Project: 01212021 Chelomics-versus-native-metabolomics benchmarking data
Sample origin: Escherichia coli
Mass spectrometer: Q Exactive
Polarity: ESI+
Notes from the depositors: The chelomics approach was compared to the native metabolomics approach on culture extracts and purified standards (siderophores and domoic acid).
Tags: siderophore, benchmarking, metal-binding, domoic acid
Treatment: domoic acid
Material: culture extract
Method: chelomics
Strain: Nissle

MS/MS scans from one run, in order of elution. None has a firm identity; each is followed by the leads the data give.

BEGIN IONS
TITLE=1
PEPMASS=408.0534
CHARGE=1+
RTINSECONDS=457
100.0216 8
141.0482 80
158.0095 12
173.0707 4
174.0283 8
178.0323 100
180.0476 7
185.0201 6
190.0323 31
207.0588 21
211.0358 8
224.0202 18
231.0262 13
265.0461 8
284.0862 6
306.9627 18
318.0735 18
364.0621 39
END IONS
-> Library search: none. Candidate ion formulas, none certain: C13H18N3O8S2+ (86% of fragment height). If right, neutral C13H17N3O8S2, [M+H]+. If C13H18N3O8S2+: fragment formulas: 364.0621 C12H18N3O6S2+, 207.0588 C10H11N2OS+, 190.0323 C10H8NOS+, 180.0476 C9H10NOS+, 178.0323 C9H8NOS+, 141.0482 C6H9N2S+, 100.0216 C4H6NS+.

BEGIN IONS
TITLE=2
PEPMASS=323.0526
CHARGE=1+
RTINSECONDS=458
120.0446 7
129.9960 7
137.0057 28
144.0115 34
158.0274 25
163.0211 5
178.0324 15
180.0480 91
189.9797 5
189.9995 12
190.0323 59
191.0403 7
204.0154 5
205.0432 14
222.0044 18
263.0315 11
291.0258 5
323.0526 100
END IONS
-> Likely formula C14H14N2O3S2 ([M+H]+, ion C14H15N2O3S2+).
Peak formulas, by exact mass: m/z 323.0526 C14H15N2O3S2+ precursor | m/z 291.0258 C13H11N2O2S2+ (loss of CH4O) | m/z 263.0315 C12H11N2OS2+ (loss of C2H4O2) | m/z 222.0044 C10H8NOS2+ | m/z 205.0432 C10H9N2OS+ | m/z 204.0154 C7H10NO2S2+ | m/z 190.0323 C10H8NOS+ | m/z 189.9995 C6H8NO2S2+ | m/z 180.0480 C9H10NOS+ | m/z 178.0324 C9H8NOS+ | m/z 163.0211 C9H7OS+ | m/z 158.0274 C6H8NO2S+ | m/z 144.0115 C5H6NO2S+ | m/z 137.0057 C7H5OS+ | m/z 129.9960 C4H4NO2S+ | m/z 120.0446 C7H6NO+

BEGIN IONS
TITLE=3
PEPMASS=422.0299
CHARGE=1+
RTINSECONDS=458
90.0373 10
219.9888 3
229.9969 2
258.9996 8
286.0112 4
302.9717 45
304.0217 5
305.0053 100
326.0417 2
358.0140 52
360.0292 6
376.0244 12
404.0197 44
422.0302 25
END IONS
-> Tentative composition C17H16N3O4S3+.
Peak formulas, by exact mass: m/z 422.0302 C17H16N3O4S3+ precursor | m/z 404.0197 C17H14N3O3S3+ (loss of H2O) | m/z 376.0244 C16H14N3O2S3+ (loss of CH2O2) | m/z 360.0292 C16H14N3OS3+ (loss of CH2O3) | m/z 358.0140 C16H12N3OS3+ (loss of CH2O2 + H2O) | m/z 305.0053 C13H9N2O3S2+ | m/z 304.0217 C13H10N3O2S2+ | m/z 302.9717 C13H7N2OS3+ | m/z 286.0112 C13H8N3OS2+ | m/z 258.9996 C12H7N2OS2+ | m/z 90.0373 C3H8NS+

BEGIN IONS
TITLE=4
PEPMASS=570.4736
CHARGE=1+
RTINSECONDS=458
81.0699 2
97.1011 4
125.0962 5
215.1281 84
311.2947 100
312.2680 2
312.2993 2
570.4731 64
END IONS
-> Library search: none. Candidate ion formulas, none certain: C33H64NO6+ (73% of fragment height). If C33H64NO6+: peaks explained: 311.2947 C20H39O2+, 215.1281 C11H19O4+, 125.0962 C8H13O+.

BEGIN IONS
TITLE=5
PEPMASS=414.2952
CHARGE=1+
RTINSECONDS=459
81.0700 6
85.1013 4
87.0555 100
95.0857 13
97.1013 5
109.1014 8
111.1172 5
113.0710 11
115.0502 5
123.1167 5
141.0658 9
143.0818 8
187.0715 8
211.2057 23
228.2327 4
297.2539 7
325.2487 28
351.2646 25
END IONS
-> Likely formula C21H39N3O5 ([M+H]+, ion C21H40N3O5+). Class: Carboxylic acids and derivatives.
Peak formulas, by exact mass: m/z 351.2646 C20H35N2O3+ (loss of CH5NO2) | m/z 325.2487 C18H33N2O3+ (loss of C3H7NO2) | m/z 297.2539 C17H33N2O2+ | m/z 228.2327 C14H30NO+ | m/z 211.2057 C14H27O+ | m/z 187.0715 C7H11N2O4+ | m/z 143.0818 C6H11N2O2+ | m/z 141.0658 C6H9N2O2+ | m/z 123.1167 C9H15+ | m/z 115.0502 C4H7N2O2+ | m/z 113.0710 C5H9N2O+ | m/z 111.1172 C8H15+ | m/z 109.1014 C8H13+ | m/z 97.1013 C7H13+ | m/z 95.0857 C7H11+ | m/z 87.0555 C3H7N2O+ | m/z 85.1013 C6H13+ | m/z 81.0700 C6H9+

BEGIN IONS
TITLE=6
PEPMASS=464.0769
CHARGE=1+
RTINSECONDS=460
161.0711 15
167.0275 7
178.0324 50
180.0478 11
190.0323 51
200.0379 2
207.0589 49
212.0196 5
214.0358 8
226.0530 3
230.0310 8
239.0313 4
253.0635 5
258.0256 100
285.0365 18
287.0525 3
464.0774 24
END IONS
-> Likely formula C20H21N3O4S3 ([M+H]+, ion C20H22N3O4S3+).
Peak formulas, by exact mass: m/z 464.0774 C20H22N3O4S3+ precursor | m/z 258.0256 C10H12NO3S2+ | m/z 239.0313 C10H11N2OS2+ | m/z 230.0310 C9H12NO2S2+ | m/z 214.0358 C9H12NOS2+ | m/z 212.0196 C9H10NOS2+ | m/z 207.0589 C10H11N2OS+ | m/z 190.0323 C10H8NOS+ | m/z 180.0478 C9H10NOS+ | m/z 178.0324 C9H8NOS+ | m/z 167.0275 C7H7N2OS+ | m/z 161.0711 C9H9N2O+

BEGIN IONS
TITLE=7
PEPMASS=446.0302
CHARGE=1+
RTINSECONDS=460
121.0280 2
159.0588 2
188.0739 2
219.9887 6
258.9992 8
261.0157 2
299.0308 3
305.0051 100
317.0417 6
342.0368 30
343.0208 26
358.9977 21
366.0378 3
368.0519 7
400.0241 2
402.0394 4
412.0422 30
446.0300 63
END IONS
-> Tentative composition C19H16N3O4S3+.
Peak formulas, by exact mass: m/z 446.0300 C19H16N3O4S3+ precursor | m/z 412.0422 C19H14N3O4S2+ (loss of H2S) | m/z 402.0394 C18H16N3O2S3+ (loss of CO2) | m/z 368.0519 C18H14N3O2S2+ (loss of CH2O2S) | m/z 358.9977 C16H11N2O2S3+ (loss of C3H5NO2) | m/z 343.0208 C16H11N2O3S2+ | m/z 342.0368 C16H12N3O2S2+ | m/z 317.0417 C15H13N2O2S2+ | m/z 305.0051 C13H9N2O3S2+ | m/z 258.9992 C12H7N2OS2+ | m/z 219.9887 C10H6NOS2+

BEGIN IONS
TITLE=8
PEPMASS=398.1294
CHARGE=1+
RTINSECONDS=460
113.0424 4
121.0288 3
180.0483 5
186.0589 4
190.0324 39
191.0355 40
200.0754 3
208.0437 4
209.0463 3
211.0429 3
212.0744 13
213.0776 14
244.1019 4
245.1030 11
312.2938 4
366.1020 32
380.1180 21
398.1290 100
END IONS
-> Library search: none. No confident formula. Mass differences fit H2O to 380.1180, CH4O to 366.1020.

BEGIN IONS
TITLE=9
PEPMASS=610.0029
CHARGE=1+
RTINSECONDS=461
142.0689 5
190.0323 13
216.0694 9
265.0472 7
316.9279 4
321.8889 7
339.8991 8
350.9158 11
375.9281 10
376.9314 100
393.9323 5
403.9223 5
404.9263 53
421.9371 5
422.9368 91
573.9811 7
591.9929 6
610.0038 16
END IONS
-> Likely inorganic or metal-containing ion.

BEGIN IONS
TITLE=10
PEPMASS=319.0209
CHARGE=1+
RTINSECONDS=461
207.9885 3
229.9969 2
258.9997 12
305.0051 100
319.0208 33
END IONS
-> Likely formula C14H10N2O3S2 ([M+H]+, ion C14H11N2O3S2+).
Peak formulas, by exact mass: m/z 319.0208 C14H11N2O3S2+ precursor | m/z 305.0051 C13H9N2O3S2+ (loss of CH2) | m/z 258.9997 C12H7N2OS2+ (loss of C2H4O2)

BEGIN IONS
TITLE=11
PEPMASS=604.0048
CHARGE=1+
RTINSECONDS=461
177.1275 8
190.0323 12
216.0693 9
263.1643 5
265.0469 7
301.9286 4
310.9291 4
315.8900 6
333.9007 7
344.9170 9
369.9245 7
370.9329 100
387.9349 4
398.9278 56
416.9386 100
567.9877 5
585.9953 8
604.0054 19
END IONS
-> Likely inorganic or metal-containing ion.

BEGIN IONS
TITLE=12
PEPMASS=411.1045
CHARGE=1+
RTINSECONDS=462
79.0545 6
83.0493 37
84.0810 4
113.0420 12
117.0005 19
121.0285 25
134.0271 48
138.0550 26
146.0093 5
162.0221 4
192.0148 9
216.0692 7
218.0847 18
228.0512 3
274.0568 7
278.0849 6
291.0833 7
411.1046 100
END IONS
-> Tentative composition C18H23N2O5S2+.
Peak formulas, by exact mass: m/z 411.1046 C18H23N2O5S2+ precursor | m/z 291.0833 C11H19N2O3S2+ | m/z 278.0849 C14H16NO3S+ | m/z 274.0568 C11H16NO3S2+ | m/z 228.0512 C10H14NOS2+ | m/z 218.0847 C9H16NO3S+ | m/z 216.0692 C9H14NO3S+ | m/z 192.0148 C6H10NO2S2+ | m/z 162.0221 C5H8NO3S+ | m/z 138.0550 C7H8NO2+ | m/z 134.0271 C4H8NO2S+ | m/z 121.0285 C7H5O2+ | m/z 117.0005 C4H5O2S+ | m/z 113.0420 C6H9S+ | m/z 84.0810 C5H10N+ | m/z 83.0493 C5H7O+ | m/z 79.0545 C6H7+

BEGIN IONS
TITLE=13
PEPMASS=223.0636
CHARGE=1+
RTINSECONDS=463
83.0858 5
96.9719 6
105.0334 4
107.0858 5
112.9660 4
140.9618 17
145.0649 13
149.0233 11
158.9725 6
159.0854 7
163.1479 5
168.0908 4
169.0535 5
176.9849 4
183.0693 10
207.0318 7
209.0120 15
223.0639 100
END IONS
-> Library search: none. No confident formula. By mass alone: 107.0858 C8H11+, 83.0858 C6H11+.

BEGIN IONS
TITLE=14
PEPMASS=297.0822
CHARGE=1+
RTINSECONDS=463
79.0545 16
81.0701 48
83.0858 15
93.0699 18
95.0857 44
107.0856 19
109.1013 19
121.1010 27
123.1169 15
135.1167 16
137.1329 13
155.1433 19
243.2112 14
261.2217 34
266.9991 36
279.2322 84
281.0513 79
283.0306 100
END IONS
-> Likely metal adduct ion. A better scan would help confirm this.

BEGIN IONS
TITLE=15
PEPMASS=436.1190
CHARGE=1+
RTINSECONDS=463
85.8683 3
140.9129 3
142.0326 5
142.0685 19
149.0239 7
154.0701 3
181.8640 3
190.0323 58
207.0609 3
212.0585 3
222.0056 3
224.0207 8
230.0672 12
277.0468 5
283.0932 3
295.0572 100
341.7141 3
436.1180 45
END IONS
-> Likely formula C20H25N3O2S3 ([M+H]+, ion C20H26N3O2S3+).
Peak formulas, by exact mass: m/z 436.1180 C20H26N3O2S3+ precursor | m/z 295.0572 C13H15N2O2S2+ | m/z 277.0468 C13H13N2OS2+ | m/z 230.0672 C10H16NOS2+ | m/z 224.0207 C10H10NOS2+ | m/z 190.0323 C10H8NOS+ | m/z 142.0685 C7H12NS+ | m/z 142.0326 C6H8NOS+
Ranked candidates for C20H25N3O2S3 [M+H]+: 13% C=CC1(C)CSC(CC(O)C2CSC(C3CSC(c4ccccc4O)=N3)N2)=N1 (in silico) | 5% C=C1CSC(C(C)(C)C(O)C2CSC(C3CSC(c4ccccc4O)=N3)N2)=N1 (in silico) | 82% not listed
